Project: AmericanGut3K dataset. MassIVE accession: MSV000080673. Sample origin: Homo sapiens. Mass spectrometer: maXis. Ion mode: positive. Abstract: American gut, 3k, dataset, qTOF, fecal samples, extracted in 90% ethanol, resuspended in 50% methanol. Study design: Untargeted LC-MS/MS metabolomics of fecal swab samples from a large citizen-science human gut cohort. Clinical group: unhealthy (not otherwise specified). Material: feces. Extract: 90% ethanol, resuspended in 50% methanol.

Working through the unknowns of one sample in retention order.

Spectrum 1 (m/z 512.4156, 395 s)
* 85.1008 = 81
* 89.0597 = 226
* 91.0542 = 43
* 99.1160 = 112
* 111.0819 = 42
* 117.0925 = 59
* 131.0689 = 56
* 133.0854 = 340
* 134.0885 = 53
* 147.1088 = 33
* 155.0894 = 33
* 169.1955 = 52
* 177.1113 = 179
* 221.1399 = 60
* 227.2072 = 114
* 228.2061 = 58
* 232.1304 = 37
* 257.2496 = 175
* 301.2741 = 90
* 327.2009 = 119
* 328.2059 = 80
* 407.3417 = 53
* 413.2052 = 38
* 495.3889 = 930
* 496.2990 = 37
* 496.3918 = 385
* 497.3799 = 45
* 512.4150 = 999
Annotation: Tentatively Dodecylheptaglycol, CCCCCCCCCCCCOCCOCCOCCOCCOCCOCCOCCO or a related isomer (C26H54O8, [M+NH4]+). Likely class: Organooxygen compounds.
Candidates for C26H54O8 [M+NH4]+, with the chance of each: Dodecylheptaglycol, CCCCCCCCCCCCOCCOCCOCCOCCOCCOCCOCCO, p=0.66 | something else, p=0.34
Fragment ions: 85.1008: C6H13+ | 89.0597: C4H9O2+ | 91.0542: C7H7+ | 99.1160: C7H15+ | 169.1955: C12H25+ | 327.2009: C14H31O8+ | 495.3889: C26H55O8+ (loss of NH3) | 512.4150: precursor

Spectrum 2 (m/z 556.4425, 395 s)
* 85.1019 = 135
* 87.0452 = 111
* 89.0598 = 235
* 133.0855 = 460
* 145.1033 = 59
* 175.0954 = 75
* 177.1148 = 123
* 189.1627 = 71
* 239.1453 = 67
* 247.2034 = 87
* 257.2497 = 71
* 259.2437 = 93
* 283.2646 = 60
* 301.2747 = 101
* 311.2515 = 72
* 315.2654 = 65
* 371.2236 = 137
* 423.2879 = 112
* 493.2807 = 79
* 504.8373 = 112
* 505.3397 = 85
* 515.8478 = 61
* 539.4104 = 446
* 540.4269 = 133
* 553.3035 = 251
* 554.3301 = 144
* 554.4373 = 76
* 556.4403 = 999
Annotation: Tentative composition C28H62NO9+. This scan alone may not settle the call.

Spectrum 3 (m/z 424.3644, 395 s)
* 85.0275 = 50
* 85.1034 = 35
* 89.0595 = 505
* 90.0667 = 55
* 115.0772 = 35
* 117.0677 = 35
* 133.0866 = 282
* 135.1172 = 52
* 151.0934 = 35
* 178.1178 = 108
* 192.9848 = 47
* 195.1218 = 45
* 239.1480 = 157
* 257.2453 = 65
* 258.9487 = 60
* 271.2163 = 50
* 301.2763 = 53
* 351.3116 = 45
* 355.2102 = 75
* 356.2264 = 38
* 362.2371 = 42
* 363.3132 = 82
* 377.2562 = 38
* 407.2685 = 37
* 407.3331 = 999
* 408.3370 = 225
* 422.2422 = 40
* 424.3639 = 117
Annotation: Tentative composition C22H50NO6+. Another ion of the same compound would help confirm this.

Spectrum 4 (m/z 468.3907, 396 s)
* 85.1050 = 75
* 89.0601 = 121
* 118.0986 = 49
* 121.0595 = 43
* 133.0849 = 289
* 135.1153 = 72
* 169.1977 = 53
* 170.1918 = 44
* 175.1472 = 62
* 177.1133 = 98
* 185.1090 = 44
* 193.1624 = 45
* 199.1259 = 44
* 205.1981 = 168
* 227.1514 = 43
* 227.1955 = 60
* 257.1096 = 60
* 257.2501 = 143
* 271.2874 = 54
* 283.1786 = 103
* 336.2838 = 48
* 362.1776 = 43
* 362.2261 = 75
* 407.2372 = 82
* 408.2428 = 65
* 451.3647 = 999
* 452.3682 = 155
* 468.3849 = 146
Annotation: C24H54NO7+; most likely C24H50O7 as [M+NH4]+. No structure assigned. This scan alone may not settle the call.
Candidates for C24H50O7 [M+NH4]+, with the chance of each: Hexaethylene glycol monododecyl ether, CCCCCCCCCCCCOCCOCCOCCOCCOCCOCCO, p=0.27 | something else, p=0.73
Fragment ions: 175.1472: C13H19+ | 451.3647: C24H51O7+ (loss of NH3) | 468.3849: precursor

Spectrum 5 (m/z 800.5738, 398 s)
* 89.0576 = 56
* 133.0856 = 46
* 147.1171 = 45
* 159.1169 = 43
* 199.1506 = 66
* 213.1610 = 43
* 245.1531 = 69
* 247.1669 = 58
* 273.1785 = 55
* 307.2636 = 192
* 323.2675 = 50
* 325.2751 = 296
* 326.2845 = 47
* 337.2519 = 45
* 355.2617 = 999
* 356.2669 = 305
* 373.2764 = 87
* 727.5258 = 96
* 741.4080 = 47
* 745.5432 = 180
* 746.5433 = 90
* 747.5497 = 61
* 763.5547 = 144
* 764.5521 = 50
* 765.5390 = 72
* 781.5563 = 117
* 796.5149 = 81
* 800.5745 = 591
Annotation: Tentative composition C48H79O9+. What was isolated is the M+1 isotope of that ion.

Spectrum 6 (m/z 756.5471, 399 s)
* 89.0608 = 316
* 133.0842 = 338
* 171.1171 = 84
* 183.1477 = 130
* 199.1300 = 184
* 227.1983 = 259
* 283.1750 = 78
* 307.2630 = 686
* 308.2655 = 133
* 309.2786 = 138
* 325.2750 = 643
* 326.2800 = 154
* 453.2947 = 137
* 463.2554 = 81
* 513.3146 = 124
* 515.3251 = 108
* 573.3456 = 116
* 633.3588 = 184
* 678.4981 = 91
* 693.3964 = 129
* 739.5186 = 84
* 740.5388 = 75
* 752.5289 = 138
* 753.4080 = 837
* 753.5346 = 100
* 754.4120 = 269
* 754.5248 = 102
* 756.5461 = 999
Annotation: Tentative composition C38H78NO13+.

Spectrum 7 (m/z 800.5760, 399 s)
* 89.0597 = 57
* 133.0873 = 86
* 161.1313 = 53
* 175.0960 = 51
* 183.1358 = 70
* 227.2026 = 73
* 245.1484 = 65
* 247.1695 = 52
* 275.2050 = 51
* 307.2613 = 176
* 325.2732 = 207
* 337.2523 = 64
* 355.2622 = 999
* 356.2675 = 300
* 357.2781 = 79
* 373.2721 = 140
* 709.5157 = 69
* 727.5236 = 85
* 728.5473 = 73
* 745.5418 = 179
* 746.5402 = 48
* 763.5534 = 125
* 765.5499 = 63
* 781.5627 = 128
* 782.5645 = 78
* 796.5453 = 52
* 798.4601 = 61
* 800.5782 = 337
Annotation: [M+H]+ of C48H78O9; best candidate, uncertain: CC(CCC(=O)OC1CCC2(C)C(C1)CC(O)C1C2CC(O)C2(C)C(C(C)CCC(=O)O)CCC12)C1CCC2C3C(O)CC4CC(O)CCC4(C)C3CC(O)C12C. What was isolated is the M+1 isotope of that ion.

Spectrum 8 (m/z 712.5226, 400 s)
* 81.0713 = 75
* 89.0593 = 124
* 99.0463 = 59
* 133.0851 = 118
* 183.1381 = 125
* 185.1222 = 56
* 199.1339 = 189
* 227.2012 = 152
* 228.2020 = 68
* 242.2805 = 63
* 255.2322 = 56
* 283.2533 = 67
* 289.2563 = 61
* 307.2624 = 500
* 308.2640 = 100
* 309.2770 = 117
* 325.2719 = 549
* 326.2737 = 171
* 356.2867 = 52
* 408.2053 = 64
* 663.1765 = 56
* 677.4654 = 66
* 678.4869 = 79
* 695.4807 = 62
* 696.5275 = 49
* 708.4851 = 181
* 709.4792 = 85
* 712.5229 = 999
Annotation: Tentative composition C36H74NO12+. This scan alone may not settle the call.
Fragment ions: 89.0593: C4H9O2+ | 183.1381: C11H19O2+ | 199.1339: C14H17N+• | 227.2012: C14H27O2+ | 255.2322: C16H31O2+ | 307.2624: C20H35O2+ | 309.2770: C20H37O2+ | 325.2719: C20H37O3+ | 712.5229: precursor

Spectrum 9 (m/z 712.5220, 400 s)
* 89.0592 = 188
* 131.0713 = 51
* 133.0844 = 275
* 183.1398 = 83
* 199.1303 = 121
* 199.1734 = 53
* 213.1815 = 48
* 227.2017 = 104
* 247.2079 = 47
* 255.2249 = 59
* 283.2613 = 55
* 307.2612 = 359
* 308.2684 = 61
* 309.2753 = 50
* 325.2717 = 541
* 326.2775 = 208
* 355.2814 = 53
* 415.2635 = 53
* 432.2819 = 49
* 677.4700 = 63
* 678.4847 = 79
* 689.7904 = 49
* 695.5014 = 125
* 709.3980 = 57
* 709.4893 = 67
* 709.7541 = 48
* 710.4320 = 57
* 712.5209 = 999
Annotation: Tentative composition C36H74NO12+. This scan alone may not settle the call.

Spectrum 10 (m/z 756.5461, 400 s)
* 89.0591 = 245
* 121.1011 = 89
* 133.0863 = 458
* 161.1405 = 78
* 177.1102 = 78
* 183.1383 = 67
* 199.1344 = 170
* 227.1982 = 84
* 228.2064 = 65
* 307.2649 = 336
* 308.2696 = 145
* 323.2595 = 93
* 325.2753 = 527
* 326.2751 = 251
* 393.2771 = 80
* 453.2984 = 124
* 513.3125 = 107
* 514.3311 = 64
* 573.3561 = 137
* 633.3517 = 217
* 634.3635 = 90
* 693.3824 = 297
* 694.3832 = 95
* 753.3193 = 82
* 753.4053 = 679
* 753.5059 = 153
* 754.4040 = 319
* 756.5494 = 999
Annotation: Tentative composition C38H78NO13+.

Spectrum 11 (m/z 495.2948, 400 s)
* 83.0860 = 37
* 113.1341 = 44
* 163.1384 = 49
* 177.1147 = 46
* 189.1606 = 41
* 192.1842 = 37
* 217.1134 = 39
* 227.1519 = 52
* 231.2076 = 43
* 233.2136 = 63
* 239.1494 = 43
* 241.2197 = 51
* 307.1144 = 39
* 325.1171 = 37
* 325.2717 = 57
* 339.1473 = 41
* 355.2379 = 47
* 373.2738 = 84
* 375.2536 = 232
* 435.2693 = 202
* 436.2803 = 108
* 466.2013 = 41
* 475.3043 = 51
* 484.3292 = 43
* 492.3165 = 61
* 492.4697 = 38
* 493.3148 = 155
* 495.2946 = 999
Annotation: The ion is C25H44NaO8+. This scan alone may not settle the call.

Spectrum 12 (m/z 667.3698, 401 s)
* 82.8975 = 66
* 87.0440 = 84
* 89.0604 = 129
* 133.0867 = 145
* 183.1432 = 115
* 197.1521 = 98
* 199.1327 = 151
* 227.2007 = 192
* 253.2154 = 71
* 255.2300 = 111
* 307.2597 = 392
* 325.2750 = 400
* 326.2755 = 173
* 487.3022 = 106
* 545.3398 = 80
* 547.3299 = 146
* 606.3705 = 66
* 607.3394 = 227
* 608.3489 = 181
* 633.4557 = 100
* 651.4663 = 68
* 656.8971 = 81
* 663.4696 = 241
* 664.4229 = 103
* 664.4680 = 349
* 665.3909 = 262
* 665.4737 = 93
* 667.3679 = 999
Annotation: By mass alone: 89.0604 C4H9O2+, 87.0440 C4H7O2+.

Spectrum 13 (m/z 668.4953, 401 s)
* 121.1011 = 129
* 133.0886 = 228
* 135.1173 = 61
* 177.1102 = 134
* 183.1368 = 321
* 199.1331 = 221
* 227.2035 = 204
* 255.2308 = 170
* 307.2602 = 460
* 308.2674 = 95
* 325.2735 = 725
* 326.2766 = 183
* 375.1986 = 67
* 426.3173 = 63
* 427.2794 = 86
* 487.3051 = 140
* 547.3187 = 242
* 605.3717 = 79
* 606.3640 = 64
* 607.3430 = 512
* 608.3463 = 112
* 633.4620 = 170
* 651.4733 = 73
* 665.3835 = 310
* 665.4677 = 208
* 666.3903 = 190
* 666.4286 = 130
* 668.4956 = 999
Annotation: By mass alone: 135.1173 C10H15+, 121.1011 C9H13+.

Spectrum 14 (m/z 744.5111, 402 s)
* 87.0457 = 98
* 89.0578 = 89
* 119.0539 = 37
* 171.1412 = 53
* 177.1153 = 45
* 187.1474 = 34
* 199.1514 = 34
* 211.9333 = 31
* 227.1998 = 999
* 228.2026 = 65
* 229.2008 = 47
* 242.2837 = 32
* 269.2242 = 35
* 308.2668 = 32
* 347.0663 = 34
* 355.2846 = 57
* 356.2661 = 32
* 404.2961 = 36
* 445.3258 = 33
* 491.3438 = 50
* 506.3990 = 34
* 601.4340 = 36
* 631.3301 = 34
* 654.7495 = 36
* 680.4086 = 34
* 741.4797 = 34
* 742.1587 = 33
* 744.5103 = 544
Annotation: Tentatively CCCCCCCCCCCC(=O)OCCOCCOCCOCCOCCOCCOCCOCCOCCOCCOCCOC(C)=O or a related isomer (C36H70O14, [M+NH4]+). Likely class: Fatty Acyls. This scan alone may not settle the call.
Candidates for C36H70O14 [M+NH4]+, with the chance of each: CCCCCCCCCCCC(=O)OCCOCCOCCOCCOCCOCCOCCOCCOCCOCCOCCOC(C)=O, p=0.66 | something else, p=0.34
Fragment ions: 227.1998: C14H27O2+ | 355.2846: C21H39O4+ | 744.5103: precursor

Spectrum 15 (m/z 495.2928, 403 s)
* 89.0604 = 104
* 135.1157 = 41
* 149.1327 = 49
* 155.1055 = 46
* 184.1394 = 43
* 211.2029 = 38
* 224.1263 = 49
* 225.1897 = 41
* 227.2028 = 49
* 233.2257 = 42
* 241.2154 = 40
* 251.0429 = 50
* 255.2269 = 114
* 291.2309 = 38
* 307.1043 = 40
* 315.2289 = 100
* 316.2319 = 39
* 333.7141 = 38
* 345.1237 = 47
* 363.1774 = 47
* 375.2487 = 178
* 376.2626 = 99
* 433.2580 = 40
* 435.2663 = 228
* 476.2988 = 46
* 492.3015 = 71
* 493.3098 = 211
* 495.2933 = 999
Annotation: Tentative composition C25H44NaO8+.

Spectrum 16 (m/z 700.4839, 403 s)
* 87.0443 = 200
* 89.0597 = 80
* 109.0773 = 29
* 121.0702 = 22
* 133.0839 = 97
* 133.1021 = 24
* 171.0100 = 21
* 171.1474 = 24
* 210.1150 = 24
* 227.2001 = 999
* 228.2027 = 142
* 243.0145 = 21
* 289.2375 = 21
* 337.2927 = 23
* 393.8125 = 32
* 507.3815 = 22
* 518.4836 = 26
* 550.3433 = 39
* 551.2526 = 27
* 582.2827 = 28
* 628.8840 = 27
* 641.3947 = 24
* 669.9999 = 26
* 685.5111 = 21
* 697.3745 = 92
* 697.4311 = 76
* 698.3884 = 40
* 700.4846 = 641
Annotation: Tentatively CCCCCCCCCCCC(=O)OCCOCCOCCOCCOCCOCCOCCOCCOCCOCCOC(C)=O or a related isomer (C34H66O13, [M+NH4]+). This scan alone may not settle the call.
Candidates for C34H66O13 [M+NH4]+, with the chance of each: CCCCCCCCCCCC(=O)OCCOCCOCCOCCOCCOCCOCCOCCOCCOCCOC(C)=O, p=0.69 | CCCCCCCCCCCC(=O)OCCOCCOCCOCCOCCOCCOCCOCCOCCOCCC(=O)OC, p=0.03 | something else, p=0.28
Fragment ions: 87.0443: C4H7O2+ | 89.0597: C4H9O2+ | 227.2001: C14H27O2+ | 700.4846: precursor

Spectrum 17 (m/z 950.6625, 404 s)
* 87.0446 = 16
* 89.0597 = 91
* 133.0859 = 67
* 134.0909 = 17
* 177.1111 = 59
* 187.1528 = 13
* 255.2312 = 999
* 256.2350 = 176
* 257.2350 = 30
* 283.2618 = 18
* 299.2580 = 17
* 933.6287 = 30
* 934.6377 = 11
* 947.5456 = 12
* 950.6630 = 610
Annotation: [M+NH4]+ of C46H92O18; probably CCCCCCCCCCCCCC(=O)OCCOCCOCCOCCOCCOCCOCCOCCOCCOCCOCCOCCOCCOCCOCCOCCO or a near isomer. Likely class: Fatty Acyls.
Candidates for C46H92O18 [M+NH4]+, with the chance of each: CCCCCCCCCCCCCC(=O)OCCOCCOCCOCCOCCOCCOCCOCCOCCOCCOCCOCCOCCOCCOCCOCCO, p=0.73 | something else, p=0.27
Fragment ions: 89.0597: C4H9O2+ | 255.2312: C16H31O2+ | 950.6630: precursor

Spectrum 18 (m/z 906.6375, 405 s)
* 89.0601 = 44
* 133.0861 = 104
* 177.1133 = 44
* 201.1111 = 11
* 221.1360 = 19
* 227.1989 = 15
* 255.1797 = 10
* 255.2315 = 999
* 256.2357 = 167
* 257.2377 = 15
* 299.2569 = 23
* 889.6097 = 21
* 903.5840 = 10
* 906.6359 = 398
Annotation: [M+NH4]+ of C44H88O17; probably CCCCCCCCCCCCCC(=O)OCCOCCOCCOCCOCCOCCOCCOCCOCCOCCOCCOCCOCCOCCOCCO or a near isomer. Likely class: Fatty Acyls.
Candidates for C44H88O17 [M+NH4]+, with the chance of each: CCCCCCCCCCCCCC(=O)OCCOCCOCCOCCOCCOCCOCCOCCOCCOCCOCCOCCOCCOCCOCCO, p=0.78 | something else, p=0.22
Fragment ions: 89.0601: C4H9O2+ | 255.2315: C16H31O2+ | 906.6359: precursor

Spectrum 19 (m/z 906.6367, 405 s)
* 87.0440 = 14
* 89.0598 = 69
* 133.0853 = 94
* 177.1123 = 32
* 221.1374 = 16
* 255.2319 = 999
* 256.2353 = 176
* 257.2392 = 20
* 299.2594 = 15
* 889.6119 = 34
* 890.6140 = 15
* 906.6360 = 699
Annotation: [M+NH4]+ of C44H88O17; probably CCCCCCCCCCCCCC(=O)OCCOCCOCCOCCOCCOCCOCCOCCOCCOCCOCCOCCOCCOCCOCCO or a near isomer. Likely class: Fatty Acyls.
Candidates for C44H88O17 [M+NH4]+, with the chance of each: CCCCCCCCCCCCCC(=O)OCCOCCOCCOCCOCCOCCOCCOCCOCCOCCOCCOCCOCCOCCOCCO, p=0.78 | something else, p=0.22
Fragment ions: 89.0598: C4H9O2+ | 255.2319: C16H31O2+ | 906.6360: precursor
